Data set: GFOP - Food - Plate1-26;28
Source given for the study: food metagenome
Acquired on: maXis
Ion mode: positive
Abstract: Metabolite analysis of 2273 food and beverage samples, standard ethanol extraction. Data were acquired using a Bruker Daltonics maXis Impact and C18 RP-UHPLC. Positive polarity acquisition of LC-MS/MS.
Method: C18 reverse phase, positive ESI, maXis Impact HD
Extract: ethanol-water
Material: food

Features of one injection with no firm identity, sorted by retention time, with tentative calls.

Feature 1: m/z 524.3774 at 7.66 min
SMALL [below 15%]:
353.310, 185.079, 506.366 [C26H53NO6P+], 125.002, 258.113, 341.308 [C21H41O3+]
MEDIUM [15-50%]:
524.376 [C26H55NO7P+ precursor], 104.108 [C5H14NO+]
LARGE [above 50% of base peak]:
184.075
Result: Ion formula probably C26H55NO7P+. Class: Glycerophospholipids. A better scan would help confirm this. (p = 0.88)

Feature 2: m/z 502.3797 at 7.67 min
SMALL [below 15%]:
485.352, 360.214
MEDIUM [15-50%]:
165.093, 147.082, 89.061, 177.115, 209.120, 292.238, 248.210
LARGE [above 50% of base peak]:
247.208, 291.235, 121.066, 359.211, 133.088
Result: Mass differences fit NH3 to 485.352. Fragments with one fitting formula: 89.061 C4H9O2+. Possible markers: 89.061 (polyethylene glycol unit).

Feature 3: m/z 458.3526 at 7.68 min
SMALL [below 15%]:
85.103 [C6H13+]
MEDIUM [15-50%]:
133.087, 209.120 [C12H17O3+], 89.062, 427.209, 147.083, 248.211, 316.186, 177.116
LARGE [above 50% of base peak]:
121.066 [C8H9O+], 247.209 [C17H27O+], 315.182 [C16H27O6+], 165.091 [C10H13O2+], 291.237
Result: C25H48NO6+; most likely C25H44O6 as [M+NH4]+. No structure assigned. A better scan would help confirm this. (p = 0.71).
Chance of each structure for C25H44O6 [M+NH4]+: CCCCCCC(C)(C)c1ccc(OCCOCCOCCOCCOCCO)cc1: 18%; CCCCCCCCCc1ccc(OCCOCCOCCOCCOCCO)cc1: 9%; not listed: 73%

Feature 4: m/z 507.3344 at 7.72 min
SMALL [below 15%]:
254.221, 133.088, 89.062, 203.054 [C6H12NaO6+]
LARGE [above 50% of base peak]:
507.335 [C27H48NaO7+ precursor], 253.220 [C16H29O2+]
Result: Ion formula probably C27H48NaO7+. A better scan would help confirm this. (p = 0.67)

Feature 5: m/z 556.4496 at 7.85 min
SMALL [below 15%]:
371.229 [C16H35O9+], 117.092 [C6H13O2+], 495.393 [C26H55O8+], 104.107
MEDIUM [15-50%]:
177.114 [C8H17O4+], 270.321, 465.222, 184.076, 169.197 [C12H25+], 539.421 [C28H59O9+]
LARGE [above 50% of base peak]:
133.088 [C6H13O3+], 89.062
Result: Likely Octaethylene glycol monododecyl ether, CCCCCCCCCCCCOCCOCCOCCOCCOCCOCCOCCOCCO or a close isomer (C28H58O9, [M+NH4]+). Class: Organooxygen compounds. (p = 0.72).
Chance of each structure for C28H58O9 [M+NH4]+: Octaethylene glycol monododecyl ether, CCCCCCCCCCCCOCCOCCOCCOCCOCCOCCOCCOCCO: 72%; not listed: 28%

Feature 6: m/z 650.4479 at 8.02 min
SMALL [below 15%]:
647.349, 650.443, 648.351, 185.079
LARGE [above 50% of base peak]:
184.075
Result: Tentatively the lipid PC 25:1;O (C33H64NO9P, [M+H]+). (p = 0.53)

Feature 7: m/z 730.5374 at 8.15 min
SMALL [below 15%]:
184.076 [C12H10NO+], 133.088 [C6H13O3+], 378.273, 730.540 [C36H76NO13+ precursor]
MEDIUM [15-50%]:
377.270 [C23H37O4+], 256.237
LARGE [above 50% of base peak]:
255.235 [C16H31O2+]
Result: Likely CCCCCCCCCCCCCC(=O)OCCOCCOCCOCCOCCOCCOCCOCCOCCOCCOCCO or a close isomer (C36H72O13, [M+NH4]+). Class: Fatty Acyls. (p = 0.73).
Chance of each structure for C36H72O13 [M+NH4]+: CCCCCCCCCCCCCC(=O)OCCOCCOCCOCCOCCOCCOCCOCCOCCOCCOCCO: 73%; not listed: 27%

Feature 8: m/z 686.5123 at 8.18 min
SMALL [below 15%]:
133.088 [C6H13O3+], 184.075 [C12H10NO+]
MEDIUM [15-50%]:
256.238
LARGE [above 50% of base peak]:
255.235 [C16H31O2+]
Result: [M+NH4]+ of C34H68O12; a weak lead is CCCCCCCCCCCCCC(=O)OCCOCCOCCOCCOCCOCCOCCOCCOCCOCCO or something close to it. A better scan would help confirm this. (p = 0.50).
Chance of each structure for C34H68O12 [M+NH4]+: CCCCCCCCCCCCCC(=O)OCCOCCOCCOCCOCCOCCOCCOCCOCCOCCO: 50%; not listed: 50%

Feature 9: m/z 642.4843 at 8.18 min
SMALL [below 15%]:
133.087 [C6H13O3+]
MEDIUM [15-50%]:
256.238
LARGE [above 50% of base peak]:
255.235 [C16H31O2+]
Result: Likely CCCCCCCCCCCCCC(=O)OCCOCCOCCOCCOCCOCCOCCOCCOCCO or a close isomer (C32H64O11, [M+NH4]+). Class: Fatty Acyls. (p = 0.73).
Chance of each structure for C32H64O11 [M+NH4]+: CCCCCCCCCCCCCC(=O)OCCOCCOCCOCCOCCOCCOCCOCCOCCO: 73%; not listed: 27%

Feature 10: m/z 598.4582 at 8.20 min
MEDIUM [15-50%]:
256.238
LARGE [above 50% of base peak]:
255.235 [C16H31O2+]
Result: Likely CCCCCCCCCCCCCC(=O)OCCOCCOCCOCCOCCOCCOCCOCCO or a close isomer (C30H60O10, [M+NH4]+). Class: Fatty Acyls. (p = 0.74).
Chance of each structure for C30H60O10 [M+NH4]+: CCCCCCCCCCCCCC(=O)OCCOCCOCCOCCOCCOCCOCCOCCO: 74%; not listed: 26%

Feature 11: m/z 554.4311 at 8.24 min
MEDIUM [15-50%]:
256.238
LARGE [above 50% of base peak]:
255.235 [C16H31O2+]
Result: Likely CCCCCCCCCCCCCC(=O)OCCOCCOCCOCCOCCOCCOCCO or a close isomer (C28H56O9, [M+NH4]+). Class: Fatty Acyls. (p = 0.74).
Chance of each structure for C28H56O9 [M+NH4]+: CCCCCCCCCCCCCC(=O)OCCOCCOCCOCCOCCOCCOCCO: 74%; not listed: 26%

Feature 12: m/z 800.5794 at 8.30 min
SMALL [below 15%]:
800.585 [C40H82NO14+ precursor], 133.087 [C6H13O3+], 184.076 [C12H10NO+], 177.114 [C8H17O4+]
MEDIUM [15-50%]:
282.254
LARGE [above 50% of base peak]:
281.251 [C18H33O2+]
Result: C40H82NO14+; most likely C40H78O14 as [M+NH4]+. No structure assigned. (p = 0.85).
Chance of each structure for C40H78O14 [M+NH4]+: CCCCCCC=CCCCCCCCC(=O)OCCOCCOCCOCCOCCOCCOCCOCCOCCOCCOCCOCCO (in silico): 13%; CCCCCCC(O)CC=CCCCCCCCC(=O)OCCOCCOCCOCCOCCOCCOCCOCCOCCOCCOCCO (in silico): 4%; not listed: 83%

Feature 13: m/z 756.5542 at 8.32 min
SMALL [below 15%]:
184.075, 133.088 [C6H13O3+], 756.555 [C38H78NO13+ precursor]
MEDIUM [15-50%]:
282.253
LARGE [above 50% of base peak]:
281.251 [C18H33O2+]
Result: C38H78NO13+; most likely C38H74O13 as [M+NH4]+. No structure assigned. A better scan would help confirm this. (p = 0.73)

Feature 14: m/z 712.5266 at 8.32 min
SMALL [below 15%]:
133.087 [C6H13O3+], 712.527 [C36H74NO12+ precursor]
MEDIUM [15-50%]:
282.254
LARGE [above 50% of base peak]:
281.251 [C18H33O2+]
Result: C36H74NO12+; most likely C36H70O12 as [M+NH4]+. No structure assigned. Class: Fatty Acyls. (p = 0.77).
Chance of each structure for C36H70O12 [M+NH4]+: CCCCCCC=CCCCCCCCC(=O)OCCOCCOCCOCCOCCOCCOCCOCCOCCOCCO (in silico): 19%; not listed: 81%

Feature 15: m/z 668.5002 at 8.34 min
SMALL [below 15%]:
133.088 [C6H13O3+]
MEDIUM [15-50%]:
282.254
LARGE [above 50% of base peak]:
281.251 [C18H33O2+]
Result: C34H70NO11+; most likely C34H66O11 as [M+NH4]+. No structure assigned. A better scan would help confirm this. (p = 0.85)

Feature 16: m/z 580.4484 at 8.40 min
MEDIUM [15-50%]:
282.253
LARGE [above 50% of base peak]:
281.250 [C18H33O2+]
Result: C30H62NO9+; most likely C30H58O9 as [M+NH4]+. No structure assigned. (p = 0.89).
Chance of each structure for C30H58O9 [M+NH4]+: CCCCCCC=CCCCCCCCC(=O)OCCOCCOCCOCCOCCOCCOCCO (in silico): 20%; not listed: 80%

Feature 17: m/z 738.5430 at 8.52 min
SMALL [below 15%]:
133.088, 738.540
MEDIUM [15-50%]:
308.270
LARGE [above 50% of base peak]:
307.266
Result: Formula candidates: C44H72N3O6+ (score 0.22, explains 95%).

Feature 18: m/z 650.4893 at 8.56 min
SMALL [below 15%]:
133.088
MEDIUM [15-50%]:
308.270
LARGE [above 50% of base peak]:
307.266 [C20H35O2+]
Result: C34H68NO10+; most likely C34H64O10 as [M+NH4]+. No structure assigned. (p = 0.79).
Chance of each structure for C34H64O10 [M+NH4]+: CCCCCC=CCC=CCCCCCCCC(=O)OCCOCCOCCOCCOCCOCCOCCOCCO (in silico): 19%; not listed: 81%

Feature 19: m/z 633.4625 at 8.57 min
SMALL [below 15%]:
133.088, 283.266 [C18H35O2+]
MEDIUM [15-50%]:
633.462 [C34H65O10+ precursor], 308.270
LARGE [above 50% of base peak]:
307.266 [C20H35O2+]
Result: Ion formula probably C34H65O10+. Another ion of the same compound would help confirm this. (p = 0.59)

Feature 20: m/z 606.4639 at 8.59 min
MEDIUM [15-50%]:
308.270
LARGE [above 50% of base peak]:
307.266 [C20H35O2+]
Result: C32H64NO9+; most likely C32H60O9 as [M+NH4]+. No structure assigned. (p = 0.80).
Chance of each structure for C32H60O9 [M+NH4]+: CCCCCC=CCC=CCCCCCCCC(=O)OCCOCCOCCOCCOCCOCCOCCO (in silico): 21%; not listed: 79%

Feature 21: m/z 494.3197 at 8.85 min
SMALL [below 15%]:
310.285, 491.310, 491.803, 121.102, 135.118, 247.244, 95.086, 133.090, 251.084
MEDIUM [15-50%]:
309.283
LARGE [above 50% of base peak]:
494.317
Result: Fragments with one fitting formula: 135.118 C10H15+, 121.102 C9H13+.

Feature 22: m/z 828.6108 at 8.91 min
SMALL [below 15%]:
828.610 [C42H86NO14+ precursor], 133.087 [C6H13O3+], 177.114 [C8H17O4+]
MEDIUM [15-50%]:
310.285
LARGE [above 50% of base peak]:
309.282 [C20H37O2+]
Result: [M+NH4]+ of C42H82O14; a weak lead is CCCCCCCCC=CCCCCCCCC(=O)OCCOCCOCCOCCOCCOCCOCCOCCOCCOCCOCCOCCO or something close to it. (p = 0.58).
Chance of each structure for C42H82O14 [M+NH4]+: CCCCCCCCC=CCCCCCCCC(=O)OCCOCCOCCOCCOCCOCCOCCOCCOCCOCCOCCOCCO: 58%; CCCCCCCCC=CCCCCCCCC(=O)C(O)COCCOCCOCCOCCOCCOCCOCCOCCOCCOCCOCCO: 5%; not listed: 37%

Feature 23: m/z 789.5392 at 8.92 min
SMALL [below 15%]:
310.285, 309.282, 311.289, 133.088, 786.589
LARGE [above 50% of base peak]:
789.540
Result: Ion formula probably C44H79NaO8P+. Another ion of the same compound would help confirm this.

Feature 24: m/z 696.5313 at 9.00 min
SMALL [below 15%]:
133.088 [C6H13O3+]
MEDIUM [15-50%]:
310.285
LARGE [above 50% of base peak]:
309.282 [C20H37O2+]
Result: [M+NH4]+ of C36H70O11; a weak lead is CCCCCCCCC=CCCCCCCCC(=O)OCCOCCOCCOCCOCCOCCOCCOCCOCCO or something close to it. (p = 0.56).
Chance of each structure for C36H70O11 [M+NH4]+: CCCCCCCCC=CCCCCCCCC(=O)OCCOCCOCCOCCOCCOCCOCCOCCOCCO: 56%; not listed: 44%

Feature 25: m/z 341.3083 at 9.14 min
SMALL [below 15%]:
85.102 [C6H13+], 83.088, 81.072, 97.104, 123.118 [C9H15+], 71.086 [C5H11+], 103.075 [C5H11O2+], 135.119, 267.269 [C18H35O+]
MEDIUM [15-50%]:
285.282 [C18H37O2+], 95.088, 109.103 [C8H13+]
LARGE [above 50% of base peak]:
341.307 [C21H41O3+ precursor]
Result: Probably MG 18:0, C21H42O4, as [M+H-H2O]+. (p = 0.72)

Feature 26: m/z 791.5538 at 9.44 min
SMALL [below 15%]:
133.087, 789.535, 788.521, 652.543, 605.539, 265.251, 339.294, 177.114, 147.103 [C7H15O3+]
MEDIUM [15-50%]:
603.537, 651.538, 604.546 [C35H75NO4P+]
LARGE [above 50% of base peak]:
791.554 [C41H80N2O10P+ precursor], 184.075 [C5H15NO4P+]
Result: Ion formula probably C41H80N2O10P+. (p = 0.61)

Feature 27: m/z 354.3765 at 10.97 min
SMALL [below 15%]:
336.364 [C23H46N+], 284.295 [C18H38NO+], 337.370, 102.094
LARGE [above 50% of base peak]:
354.375 [C23H48NO+ precursor]
Result: Ion formula probably C23H48NO+. (p = 0.78)

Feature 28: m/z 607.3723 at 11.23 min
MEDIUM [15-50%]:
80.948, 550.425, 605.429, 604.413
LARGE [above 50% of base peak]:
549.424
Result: Ion formula probably C36H57KO3P+. Another ion of the same compound would help confirm this. Some main peaks are unassigned, so the spectrum may be mixed.

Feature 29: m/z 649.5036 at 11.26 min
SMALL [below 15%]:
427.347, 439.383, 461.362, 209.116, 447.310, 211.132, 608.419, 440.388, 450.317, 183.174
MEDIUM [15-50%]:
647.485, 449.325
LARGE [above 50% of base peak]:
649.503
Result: Formula candidates: C34H69N2O9+ (score 0.09, explains 88%).

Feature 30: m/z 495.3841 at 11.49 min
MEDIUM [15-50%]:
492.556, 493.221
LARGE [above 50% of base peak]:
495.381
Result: The ion is C31H52NaO3+. Another ion of the same compound would help confirm this.

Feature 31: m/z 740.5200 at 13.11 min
SMALL [below 15%]:
740.518 [C41H75NO8P+ precursor], 601.511, 164.009, 265.253 [C18H33O+], 337.277 [C21H37O3+], 577.521 [C37H69O4+], 120.965, 263.238 [C18H31O+], 306.281 [C20H36NO+], 339.289 [C21H39O3+]
MEDIUM [15-50%]:
600.505, 604.538
LARGE [above 50% of base peak]:
599.503 [C39H67O4+], 603.535 [C39H71O4+]
Result: Ion formula probably C41H75NO8P+. A better scan would help confirm this. (p = 0.70)
